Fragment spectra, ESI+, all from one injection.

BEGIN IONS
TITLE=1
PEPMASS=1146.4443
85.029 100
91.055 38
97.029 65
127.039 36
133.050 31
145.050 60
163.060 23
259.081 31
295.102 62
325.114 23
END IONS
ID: Small ions: 145.050 C6H9O4+, 133.050 C5H9O4+, 127.039 C6H7O3+, 97.029 C5H5O2+, 91.055 C7H7+, 85.029 C4H5O2+. CE 27.5.

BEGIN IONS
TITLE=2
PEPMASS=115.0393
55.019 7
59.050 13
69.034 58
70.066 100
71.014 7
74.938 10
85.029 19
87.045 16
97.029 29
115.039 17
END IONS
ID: Neutral losses: H2O to 97.029, CO to 87.045, CH2O to 85.029, CH2O2 to 69.034. Small ions: 97.029 C5H5O2+, 87.045 C4H7O2+, 85.029 C4H5O2+. CE 27.5.

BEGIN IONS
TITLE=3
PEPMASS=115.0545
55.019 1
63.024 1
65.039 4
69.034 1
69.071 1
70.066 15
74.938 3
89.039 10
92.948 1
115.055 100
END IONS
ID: Small ions: 89.039 C7H5+. CE 27.5.

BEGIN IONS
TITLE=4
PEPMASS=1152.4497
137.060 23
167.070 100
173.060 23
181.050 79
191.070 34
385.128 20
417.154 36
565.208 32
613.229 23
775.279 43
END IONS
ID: Unassigned. CE 27.5.

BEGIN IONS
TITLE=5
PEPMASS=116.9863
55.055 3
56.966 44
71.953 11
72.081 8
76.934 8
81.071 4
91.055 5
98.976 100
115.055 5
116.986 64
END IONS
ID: Likely inorganic or metal-containing ion. CE 27.5.

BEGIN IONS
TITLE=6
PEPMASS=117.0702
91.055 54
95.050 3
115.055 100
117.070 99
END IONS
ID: Ion formula C9H9+; adduct and structure open. CE 27.5.

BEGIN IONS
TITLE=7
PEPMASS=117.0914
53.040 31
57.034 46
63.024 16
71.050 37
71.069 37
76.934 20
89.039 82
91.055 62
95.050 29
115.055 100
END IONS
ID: Neutral losses: C2H6O to 71.050. CE 27.5.

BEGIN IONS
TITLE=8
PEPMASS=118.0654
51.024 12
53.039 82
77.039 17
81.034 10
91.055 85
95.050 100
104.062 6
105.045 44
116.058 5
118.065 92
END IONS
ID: Tentative composition C8H8N+. CE 27.5.
Peaks:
  118.065 precursor
  91.055 C7H7+ (HCN lost)
  77.039 C6H5+ (C2H3N lost)
  53.039 C4H5+ (C4H3N lost)
  51.024 C4H3+ (C4H5N lost)

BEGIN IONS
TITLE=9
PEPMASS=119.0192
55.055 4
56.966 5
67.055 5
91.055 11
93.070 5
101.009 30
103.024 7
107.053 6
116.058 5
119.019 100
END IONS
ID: Likely magnesium adduct ion: MgC2H7O4+. CE 27.5.

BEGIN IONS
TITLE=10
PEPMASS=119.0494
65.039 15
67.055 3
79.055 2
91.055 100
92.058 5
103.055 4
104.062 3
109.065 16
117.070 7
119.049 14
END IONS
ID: Ion formula C8H7O+; adduct and structure open. CE 27.5.
Peaks:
  119.049 precursor
  91.055 C7H7+ (CO lost)
  65.039 C5H5+ (C3H2O lost)
Candidates, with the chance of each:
  Phenylacetic acid, O=C(O)Cc1ccccc1 as [M+H-H2O]+ (0.30)
  4-ethenylidenecyclohexa-2,5-dien-1-one, C=C=C1C=CC(=O)C=C1 as [M+H]+ (0.04)
  something else (0.66)

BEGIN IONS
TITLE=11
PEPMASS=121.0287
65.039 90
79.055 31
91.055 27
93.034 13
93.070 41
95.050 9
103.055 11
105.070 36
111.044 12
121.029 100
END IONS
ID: Likely Salicylic acid, O=C(O)c1ccccc1O (C7H6O3, [M+H-H2O]+). CE 27.5.

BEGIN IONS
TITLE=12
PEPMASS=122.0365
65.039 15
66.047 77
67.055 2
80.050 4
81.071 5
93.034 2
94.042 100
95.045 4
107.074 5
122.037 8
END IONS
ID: Formula candidates: C3H9NO2P+, score 0.09. Neutral losses: CO to 94.042. CE 27.5.

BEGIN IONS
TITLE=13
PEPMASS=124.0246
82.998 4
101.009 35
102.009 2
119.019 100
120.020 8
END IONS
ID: Likely magnesium adduct ion: MgC4H6NO2+. CE 27.5.

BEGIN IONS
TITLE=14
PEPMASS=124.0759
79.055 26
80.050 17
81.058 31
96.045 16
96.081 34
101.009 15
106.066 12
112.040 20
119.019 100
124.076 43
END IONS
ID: Ion formula C7H10NO+; adduct and structure open. CE 27.5.
Peaks:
  124.076 precursor
  106.066 C7H8N+ (H2O lost)
  96.081 C6H10N+ (CO lost)
  96.045 C5H6NO+ (C2H4 lost)
  80.050 C5H6N+ (C2H4O lost)
  79.055 C6H7+ (CH3NO lost)

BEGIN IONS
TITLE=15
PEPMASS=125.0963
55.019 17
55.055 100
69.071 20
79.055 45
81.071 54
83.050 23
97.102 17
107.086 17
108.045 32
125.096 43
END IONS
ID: Likely formula C8H12O ([M+H]+, ion C8H13O+). CE 27.5.
Peaks:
  125.096 precursor
  107.086 C8H11+ (H2O lost)
  97.102 C7H13+ (CO lost)
  83.050 C5H7O+ (C3H6 lost)
  81.071 C6H9+ (C2H4O lost)
  79.055 C6H7+ (C2H6O lost)
  69.071 C5H9+ (C3H4O lost)
  55.055 C4H7+ (C4H6O lost)
  55.019 C3H3O+ (C5H10 lost)

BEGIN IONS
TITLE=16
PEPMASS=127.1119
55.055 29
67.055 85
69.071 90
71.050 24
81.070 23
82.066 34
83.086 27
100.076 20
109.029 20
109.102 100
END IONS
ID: Neutral losses: H2O to 109.102, C2H6O to 81.070, C4H8 to 71.050. Small ions: 109.102 C8H13+, 83.086 C6H11+, 81.070 C6H9+. CE 27.5.

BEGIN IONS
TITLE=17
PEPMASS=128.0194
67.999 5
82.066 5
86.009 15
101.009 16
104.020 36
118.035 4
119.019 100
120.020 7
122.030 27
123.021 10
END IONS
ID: Likely magnesium adduct ion: MgC3H6NO3+. CE 27.5.

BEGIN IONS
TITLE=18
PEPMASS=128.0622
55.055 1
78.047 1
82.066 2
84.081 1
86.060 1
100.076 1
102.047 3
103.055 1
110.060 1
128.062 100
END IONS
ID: No confident match or formula. CE 27.5.

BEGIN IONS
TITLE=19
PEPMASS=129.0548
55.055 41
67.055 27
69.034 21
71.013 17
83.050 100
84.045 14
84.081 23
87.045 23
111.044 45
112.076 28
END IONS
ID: Neutral losses: H2O to 111.044, C2H2O to 87.045, CH2O2 to 83.050, C2H2O3 to 55.055. Small ions: 111.044 C6H7O2+, 87.045 C4H7O2+, 84.045 C4H6NO+, 83.050 C5H7O+. CE 27.5.

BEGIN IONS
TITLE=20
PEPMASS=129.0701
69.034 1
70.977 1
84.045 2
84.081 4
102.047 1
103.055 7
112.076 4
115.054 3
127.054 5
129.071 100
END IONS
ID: Small ions: 127.054 C10H7+, 115.054 C9H7+, 103.055 C8H7+. CE 27.5.

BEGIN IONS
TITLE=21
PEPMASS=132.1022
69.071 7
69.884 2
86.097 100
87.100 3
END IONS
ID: Tentatively Leucine, CC(C)CC(N)C(=O)O or a related isomer (C6H13NO2, [M+H]+). CE 27.5.
Peaks:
  86.097 C5H12N+ (CH2O2 lost)
  69.071 C5H9+ (CH5NO2 lost)
Candidates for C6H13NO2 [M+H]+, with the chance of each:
  Leucine, CC(C)CC(N)C(=O)O (0.56)
  Isoleucine, CCC(C)C(N)C(=O)O (0.08)
  something else (0.36)

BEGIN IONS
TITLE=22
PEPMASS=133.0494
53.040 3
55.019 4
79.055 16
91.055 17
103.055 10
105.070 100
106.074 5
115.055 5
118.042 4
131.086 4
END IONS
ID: No confident match or formula. CE 27.5.

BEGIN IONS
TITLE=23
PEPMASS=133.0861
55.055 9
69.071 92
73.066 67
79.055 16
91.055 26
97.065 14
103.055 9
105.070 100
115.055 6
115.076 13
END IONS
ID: Likely formula C6H12O3 ([M+H]+, ion C6H13O3+). CE 27.5.
Peaks:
  115.076 C6H11O2+ (H2O lost)
  97.065 C6H9O+ (2 H2O lost)
  79.055 C6H7+ (3 H2O lost)
  73.066 C4H9O+ (C2H4O2 lost)
  69.071 C5H9+ (CH2O2 + H2O lost)
  55.055 C4H7+ (C2H6O3 lost)
Candidates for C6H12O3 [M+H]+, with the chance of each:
  6-Hydroxycaproic acid, O=C(O)CCCCCO (0.10)
  3-Hydroxyhexanoic acid, CCCC(O)CC(=O)O (0.07)
  2,3-dihydroxy-4-methylpentanal, CC(C)C(O)C(O)C=O (0.07)
  5-hydroxy-3-methylpentanoic acid, CC(CCO)CC(=O)O (0.04)
  something else (0.72)

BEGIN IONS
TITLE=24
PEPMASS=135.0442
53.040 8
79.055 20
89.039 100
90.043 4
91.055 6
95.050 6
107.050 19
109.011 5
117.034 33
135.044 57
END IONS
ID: Likely formula C8H6O2 ([M+H]+, ion C8H7O2+). CE 27.5.
Peaks:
  135.044 precursor
  117.034 C8H5O+ (H2O lost)
  107.050 C7H7O+ (CO lost)
  91.055 C7H7+ (CO2 lost)
  89.039 C7H5+ (CH2O2 lost)
  79.055 C6H7+ (C2O2 lost)
  53.040 C4H5+ (C4H2O2 lost)

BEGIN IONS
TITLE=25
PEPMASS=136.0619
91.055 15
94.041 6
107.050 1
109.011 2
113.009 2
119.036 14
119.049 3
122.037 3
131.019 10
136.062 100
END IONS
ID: Tentative composition C5H6N5+. The call may need more than this one scan. CE 27.5.

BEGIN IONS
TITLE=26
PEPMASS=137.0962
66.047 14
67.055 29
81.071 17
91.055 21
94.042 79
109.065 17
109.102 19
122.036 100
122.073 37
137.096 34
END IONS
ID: Likely formula C9H12O ([M+H]+, ion C9H13O+). CE 27.5.
Peaks:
  137.096 precursor
  122.073 C8H10O+•
  109.102 C8H13+ (CO lost)
  109.065 C7H9O+ (C2H4 lost)
  94.042 C6H6O+•
  91.055 C7H7+ (C2H6O lost)
  81.071 C6H9+ (C3H4O lost)
  67.055 C5H7+ (C4H6O lost)
Candidates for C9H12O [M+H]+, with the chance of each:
  Mesitol, Cc1cc(C)c(O)c(C)c1 (0.40)
  2,4,4-trimethylcyclohexa-2,5-dien-1-one, CC1=CC(C)(C)C=CC1=O (0.20)
  2,3,6-Trimethylphenol, Cc1ccc(C)c(O)c1C (0.06)
  3,4,5-trimethylphenol, Cc1cc(O)cc(C)c1C (0.05)
  2,3,5-trimethylphenol, Cc1cc(C)c(C)c(O)c1 (0.04)
  something else (0.25)

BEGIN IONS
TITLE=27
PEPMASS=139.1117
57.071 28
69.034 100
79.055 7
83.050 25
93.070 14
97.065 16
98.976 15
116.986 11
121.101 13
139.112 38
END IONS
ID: [M+H]+ of C9H14O; best candidate, uncertain: Isophorone, CC1=CC(=O)CC(C)(C)C1. Likely class: Organooxygen compounds. CE 27.5.
Peaks:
  139.112 precursor
  121.101 C9H13+ (H2O lost)
  97.065 C6H9O+ (C3H6 lost)
  93.070 C7H9+ (C2H6O lost)
  83.050 C5H7O+ (C4H8 lost)
  79.055 C6H7+ (C3H8O lost)
  69.034 C4H5O+ (C5H10 lost)
  57.071 C4H9+ (C5H6O lost)
Candidates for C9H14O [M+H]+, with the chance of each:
  Isophorone, CC1=CC(=O)CC(C)(C)C1 (0.62)
  4-ethyl-3,4-dimethylcyclopent-2-en-1-one, CCC1(C)CC(=O)C=C1C (0.08)
  2-ethylidene-4,4-dimethylcyclopentan-1-one, CC=C1CC(C)(C)CC1=O (0.05)
  5-ethyl-3-methylcyclohex-2-en-1-one, CCC1CC(=O)C=C(C)C1 (0.04)
  3,6-dimethylcyclohept-2-en-1-one, CC1=CC(=O)CC(C)CC1 (0.04)
  something else (0.17)

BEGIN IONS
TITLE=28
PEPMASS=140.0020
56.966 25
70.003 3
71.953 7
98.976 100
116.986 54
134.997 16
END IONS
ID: Likely inorganic or metal-containing ion. CE 27.5.

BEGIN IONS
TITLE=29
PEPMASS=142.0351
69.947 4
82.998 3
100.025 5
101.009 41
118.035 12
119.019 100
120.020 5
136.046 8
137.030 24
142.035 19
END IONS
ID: Likely magnesium adduct ion: MgC4H8NO3+. CE 27.5.

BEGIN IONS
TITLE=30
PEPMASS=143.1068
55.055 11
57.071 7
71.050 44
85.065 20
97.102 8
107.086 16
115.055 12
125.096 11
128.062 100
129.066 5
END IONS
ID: Ion formula C8H15O2+; adduct and structure open. CE 27.5.

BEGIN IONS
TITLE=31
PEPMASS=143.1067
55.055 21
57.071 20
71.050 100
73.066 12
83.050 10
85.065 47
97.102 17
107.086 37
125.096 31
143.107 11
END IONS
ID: Likely formula C8H14O2 ([M+H]+, ion C8H15O2+). CE 27.5.
Peaks:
  143.107 precursor
  125.096 C8H13O+ (H2O lost)
  107.086 C8H11+ (2 H2O lost)
  97.102 C7H13+ (CH2O2 lost)
  85.065 C5H9O+ (C3H6O lost)
  83.050 C5H7O+ (C3H8O lost)
  73.066 C4H9O+ (C4H6O lost)
  71.050 C4H7O+ (C4H8O lost)
  57.071 C4H9+ (C4H6O2 lost)
  55.055 C4H7+ (C4H8O2 lost)

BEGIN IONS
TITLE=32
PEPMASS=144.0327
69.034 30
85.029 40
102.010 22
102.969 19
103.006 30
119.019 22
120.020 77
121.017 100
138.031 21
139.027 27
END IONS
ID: No confident match or formula. CE 27.5.

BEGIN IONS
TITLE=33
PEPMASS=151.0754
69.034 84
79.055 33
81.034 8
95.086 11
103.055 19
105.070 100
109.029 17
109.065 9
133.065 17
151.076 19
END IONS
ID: Likely formula C9H10O2 ([M+H]+, ion C9H11O2+). CE 27.5.
Peaks:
  151.076 precursor
  133.065 C9H9O+ (H2O lost)
  109.065 C7H9O+ (C2H2O lost)
  109.029 C6H5O2+ (C3H6 lost)
  105.070 C8H9+ (CH2O2 lost)
  103.055 C8H7+ (CH4O2 lost)
  95.086 C7H11+ (C2O2 lost)
  81.034 C5H5O+ (C4H6O lost)
  79.055 C6H7+ (C3H4O2 lost)
  69.034 C4H5O+ (C5H6O lost)

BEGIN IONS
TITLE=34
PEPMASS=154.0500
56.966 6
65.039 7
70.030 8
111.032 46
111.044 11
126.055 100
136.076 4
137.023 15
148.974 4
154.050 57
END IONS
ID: Likely formula C7H7NO3 ([M+H]+, ion C7H8NO3+). CE 27.5.
Peaks:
  154.050 precursor
  137.023 C7H5O3+ (NH3 lost)
  126.055 C6H8NO2+ (CO lost)
  111.044 C6H7O2+ (HNCO lost)
  111.032 C5H5NO2+•
  70.030 C3H4NO+ (C4H4O2 lost)
  65.039 C5H5+ (C2H3NO3 lost)
Candidates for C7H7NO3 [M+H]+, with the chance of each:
  2-amino-5-methoxycyclohexa-2,5-diene-1,4-dione, COC1=CC(=O)C(N)=CC1=O (0.18)
  2-amino-6-methoxycyclohexa-2,5-diene-1,4-dione, COC1=CC(=O)C=C(N)C1=O (0.11)
  4-amino-5-methoxycyclohexa-3,5-diene-1,2-dione, COC1=CC(=O)C(=O)C=C1N (0.06)
  something else (0.65)

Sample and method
Species named by the depositors: Platycodon grandiflorus
Acquired on: Q Exactive
Study: Reference metabolome of Platycodon grandiflorus, several tissues, redundant spectra removed
